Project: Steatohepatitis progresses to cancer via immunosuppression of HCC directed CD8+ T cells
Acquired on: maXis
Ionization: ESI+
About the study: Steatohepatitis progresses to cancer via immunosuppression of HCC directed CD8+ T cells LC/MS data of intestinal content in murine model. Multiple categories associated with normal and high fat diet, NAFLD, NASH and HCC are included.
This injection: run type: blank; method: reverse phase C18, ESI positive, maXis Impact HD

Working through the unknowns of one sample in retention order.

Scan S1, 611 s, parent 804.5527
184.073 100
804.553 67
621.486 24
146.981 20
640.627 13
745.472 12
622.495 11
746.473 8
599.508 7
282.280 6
Likely the lipid PC 38:7 (C46H78NO8P, [M+H]+).
Fragment ions: m/z 804.553 C46H79NO8P+ precursor; m/z 746.473 C42H69NO8P+; m/z 745.472 C43H70O8P+; m/z 599.508 C39H67O4+; m/z 282.280 C18H36NO+; m/z 184.073 C5H15NO4P+

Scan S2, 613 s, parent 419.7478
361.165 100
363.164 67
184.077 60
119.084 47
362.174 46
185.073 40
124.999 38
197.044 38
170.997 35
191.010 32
No confident formula. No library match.

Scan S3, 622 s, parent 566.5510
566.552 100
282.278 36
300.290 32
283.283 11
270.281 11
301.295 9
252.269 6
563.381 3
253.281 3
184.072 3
C36H72NO3+; most likely C36H71NO3 as [M+H]+. No structure assigned.
Possible structures for C36H71NO3 [M+H]+ (probability): 0.38 CCCCCCCCCCCCCCCCCC(=O)NCCCCCCCCCCCCCCCCCC(=O)O; 0.62 not listed
Fragment ions: m/z 566.552 C36H72NO3+ precursor; m/z 300.290 C18H38NO2+; m/z 282.278 C18H36NO+; m/z 270.281 C17H36NO+; m/z 252.269 C17H34N+

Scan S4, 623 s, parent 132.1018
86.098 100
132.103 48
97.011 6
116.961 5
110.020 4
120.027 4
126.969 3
[M+H]+ of C6H13NO2; a weak lead is Leucine, CC(C)CC(N)C(=O)O or something close to it. Class: Carboxylic acids and derivatives.
Possible structures for C6H13NO2 [M+H]+ (probability): 0.62 Leucine, CC(C)CC(N)C(=O)O; 0.06 Isoleucine, CCC(C)C(N)C(=O)O; 0.32 not listed
Fragment ions: m/z 132.103 C6H14NO2+ precursor; m/z 86.098 C5H12N+

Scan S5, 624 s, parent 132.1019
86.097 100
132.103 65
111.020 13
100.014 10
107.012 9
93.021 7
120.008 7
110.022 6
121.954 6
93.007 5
[M+H]+ of C6H13NO2; a weak lead is Leucine, CC(C)CC(N)C(=O)O or something close to it. Class: Carboxylic acids and derivatives. A better scan would help confirm this.
Possible structures for C6H13NO2 [M+H]+ (probability): 0.59 Leucine, CC(C)CC(N)C(=O)O; 0.05 Isoleucine, CCC(C)C(N)C(=O)O; 0.36 not listed
Fragment ions: m/z 132.103 C6H14NO2+ precursor; m/z 86.097 C5H12N+

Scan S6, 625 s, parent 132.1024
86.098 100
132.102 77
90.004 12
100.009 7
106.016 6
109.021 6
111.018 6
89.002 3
Ion formula C6H14NO2+; adduct and structure open. A better scan would help confirm this.

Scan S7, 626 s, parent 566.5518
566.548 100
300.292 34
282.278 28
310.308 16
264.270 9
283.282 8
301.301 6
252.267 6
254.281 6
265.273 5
Ion formula probably C36H72NO3+.
Fragment ions: m/z 566.548 C36H72NO3+ precursor; m/z 310.308 C20H40NO+; m/z 300.292 C18H38NO2+; m/z 282.278 C18H36NO+; m/z 264.270 C18H34N+; m/z 252.267 C17H34N+

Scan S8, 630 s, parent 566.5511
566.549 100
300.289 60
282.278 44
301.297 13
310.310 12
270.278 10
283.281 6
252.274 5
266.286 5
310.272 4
Ion formula probably C36H72NO3+.
Fragment ions: m/z 566.549 C36H72NO3+ precursor; m/z 310.310 C20H40NO+; m/z 310.272 C19H36NO2+; m/z 300.289 C18H38NO2+; m/z 282.278 C18H36NO+; m/z 270.278 C17H36NO+; m/z 266.286 C18H36N+

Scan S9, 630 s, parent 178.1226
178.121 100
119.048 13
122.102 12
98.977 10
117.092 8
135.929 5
Ion formula probably C11H16NO+.

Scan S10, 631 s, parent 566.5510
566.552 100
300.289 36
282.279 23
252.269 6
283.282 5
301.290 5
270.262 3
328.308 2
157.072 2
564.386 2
Ion formula probably C36H72NO3+.
Possible structures for C36H71NO3 [M+H]+ (probability): 0.13 N-stearoyl-3-ketodihydrosphingosine, CCCCCCCCCCCCCCCCCC(=O)NC(CO)C(=O)CCCCCCCCCCCCCCC; 0.08 CCCCCCCCCCCCCCCCCC(=O)NCCCCCCCCCCCCCCCCCC(=O)O; 0.79 not listed
Fragment ions: m/z 566.552 C36H72NO3+ precursor; m/z 300.289 C18H38NO2+; m/z 282.279 C18H36NO+; m/z 252.269 C17H34N+

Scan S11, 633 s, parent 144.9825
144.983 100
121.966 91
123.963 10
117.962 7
Likely inorganic or metal-containing ion.

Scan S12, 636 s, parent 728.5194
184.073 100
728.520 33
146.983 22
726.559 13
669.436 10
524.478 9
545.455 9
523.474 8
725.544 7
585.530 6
C40H75NO8P+; most likely C40H74NO8P as [M+H]+. No structure assigned. Class: Glycerophospholipids. A better scan would help confirm this.
Fragment ions: m/z 728.520 C40H75NO8P+ precursor; m/z 585.530 C39H69O3+; m/z 545.455 C35H61O4+; m/z 524.478 C36H62NO+; m/z 523.474 C33H63O4+; m/z 184.073 C5H15NO4P+; m/z 146.983 C4H4O4P+

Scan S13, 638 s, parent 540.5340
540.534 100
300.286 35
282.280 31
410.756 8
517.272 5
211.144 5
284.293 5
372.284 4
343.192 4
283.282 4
Ion formula probably C34H70NO3+.
Fragment ions: m/z 540.534 C34H70NO3+ precursor; m/z 300.286 C18H38NO2+; m/z 284.293 C18H38NO+; m/z 282.280 C18H36NO+

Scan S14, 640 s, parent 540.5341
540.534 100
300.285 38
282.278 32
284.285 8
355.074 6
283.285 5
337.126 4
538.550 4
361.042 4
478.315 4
Ion formula probably C34H70NO3+. A better scan would help confirm this.

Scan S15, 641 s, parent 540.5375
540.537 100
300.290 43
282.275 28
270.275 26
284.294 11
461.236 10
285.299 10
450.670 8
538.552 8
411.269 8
Ion formula C34H70NO3+; adduct and structure open. A better scan would help confirm this.

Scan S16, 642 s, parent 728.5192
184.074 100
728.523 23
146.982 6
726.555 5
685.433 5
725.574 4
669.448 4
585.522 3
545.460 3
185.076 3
C40H75NO8P+; most likely C40H74NO8P as [M+H]+. No structure assigned.
Fragment ions: m/z 728.523 C40H75NO8P+ precursor; m/z 669.448 C37H66O8P+; m/z 184.074 C5H15NO4P+

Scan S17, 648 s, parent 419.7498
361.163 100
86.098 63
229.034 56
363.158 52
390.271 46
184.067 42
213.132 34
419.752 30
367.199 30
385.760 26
Neutral losses: H2S to 385.760. Small ions: 86.098 C5H12N+. Often a marker: 86.098 (leucine or isoleucine immonium); isomers are possible. No confident formula. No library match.

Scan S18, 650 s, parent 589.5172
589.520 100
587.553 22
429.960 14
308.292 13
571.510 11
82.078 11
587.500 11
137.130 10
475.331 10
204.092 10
Neutral losses: H2O to 571.510. No confident formula. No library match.

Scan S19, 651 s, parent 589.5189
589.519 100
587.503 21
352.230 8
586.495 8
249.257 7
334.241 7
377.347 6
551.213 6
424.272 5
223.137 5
No confident formula. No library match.

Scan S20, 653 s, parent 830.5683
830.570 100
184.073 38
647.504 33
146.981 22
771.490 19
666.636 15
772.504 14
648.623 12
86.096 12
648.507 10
Ion formula probably C46H82NNaO8P+.
Fragment ions: m/z 830.570 C46H82NNaO8P+ precursor; m/z 771.490 C43H73NaO8P+; m/z 146.981 C2H5NaO4P+; m/z 86.096 C5H12N+

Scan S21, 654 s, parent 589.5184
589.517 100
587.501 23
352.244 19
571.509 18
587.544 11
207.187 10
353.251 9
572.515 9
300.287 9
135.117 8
Ion formula probably C38H69O4+.

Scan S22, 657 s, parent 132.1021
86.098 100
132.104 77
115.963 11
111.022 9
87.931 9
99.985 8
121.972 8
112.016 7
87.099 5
Small ions: 86.098 C5H12N+. Often a marker: 86.098 (leucine or isoleucine immonium); isomers are possible. Formula candidates: C6H14NO2+, score 0.31. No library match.

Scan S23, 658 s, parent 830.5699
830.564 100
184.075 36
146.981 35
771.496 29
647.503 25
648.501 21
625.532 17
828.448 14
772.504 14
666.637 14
Ion formula probably C46H82NNaO8P+.
Fragment ions: m/z 830.564 C46H82NNaO8P+ precursor; m/z 771.496 C43H73NaO8P+; m/z 146.981 C2H5NaO4P+

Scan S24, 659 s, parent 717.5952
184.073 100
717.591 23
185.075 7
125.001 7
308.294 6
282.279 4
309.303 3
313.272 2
C40H82N2O6P+; most likely C40H81N2O6P as [M+H]+. No structure assigned.
Fragment ions: m/z 717.591 C40H82N2O6P+ precursor; m/z 308.294 C20H38NO+; m/z 282.279 C18H36NO+; m/z 184.073 C5H15NO4P+; m/z 125.001 C2H6O4P+

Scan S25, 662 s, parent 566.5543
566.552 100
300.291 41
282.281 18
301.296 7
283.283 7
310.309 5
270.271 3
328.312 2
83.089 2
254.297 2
Ion formula C36H72NO3+; adduct and structure open. A better scan would help confirm this.
Fragment ions: m/z 566.552 C36H72NO3+ precursor; m/z 310.309 C20H40NO+; m/z 300.291 C18H38NO2+; m/z 282.281 C18H36NO+

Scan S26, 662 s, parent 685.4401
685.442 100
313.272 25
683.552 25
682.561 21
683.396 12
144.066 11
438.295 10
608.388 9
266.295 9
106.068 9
Ion formula probably C42H63NaO4P+. Another ion of the same compound would help confirm this.

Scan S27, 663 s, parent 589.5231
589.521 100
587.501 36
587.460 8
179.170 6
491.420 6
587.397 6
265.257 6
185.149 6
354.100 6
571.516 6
Neutral losses: H2O to 571.516. Formula candidates: C38H69O4+, score 0.14. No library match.

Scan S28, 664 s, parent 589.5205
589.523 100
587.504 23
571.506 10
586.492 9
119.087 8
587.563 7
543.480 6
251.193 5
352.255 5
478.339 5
Neutral losses: H2O to 571.506, C2H6O to 543.480. No confident formula. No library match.

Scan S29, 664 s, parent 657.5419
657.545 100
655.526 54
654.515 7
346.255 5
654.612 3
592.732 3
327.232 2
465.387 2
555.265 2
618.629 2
Formula candidates: C37H73N2O7+, score 0.10. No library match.

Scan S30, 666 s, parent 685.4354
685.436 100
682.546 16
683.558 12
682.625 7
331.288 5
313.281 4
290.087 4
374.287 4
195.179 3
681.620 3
Ion formula C42H63NaO4P+; adduct and structure open. Another ion of the same compound would help confirm this.

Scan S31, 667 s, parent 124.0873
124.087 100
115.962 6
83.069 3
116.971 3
Ion formula probably C6H10N3+. A better scan would help confirm this.

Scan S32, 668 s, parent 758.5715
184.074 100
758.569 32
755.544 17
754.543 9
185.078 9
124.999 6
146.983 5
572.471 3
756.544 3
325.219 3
Tentatively the lipid PC 34:2 (C42H80NO8P, [M+H]+).
Fragment ions: m/z 758.569 C42H81NO8P+ precursor; m/z 146.983 C4H4O4P+; m/z 124.999 C2H6O4P+

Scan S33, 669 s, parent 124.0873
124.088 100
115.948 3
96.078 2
Ion formula probably C6H10N3+. A better scan would help confirm this.

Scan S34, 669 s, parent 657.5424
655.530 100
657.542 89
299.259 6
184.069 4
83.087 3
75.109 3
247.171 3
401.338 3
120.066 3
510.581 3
Formula candidates: C37H73N2O7+, score 0.10. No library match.
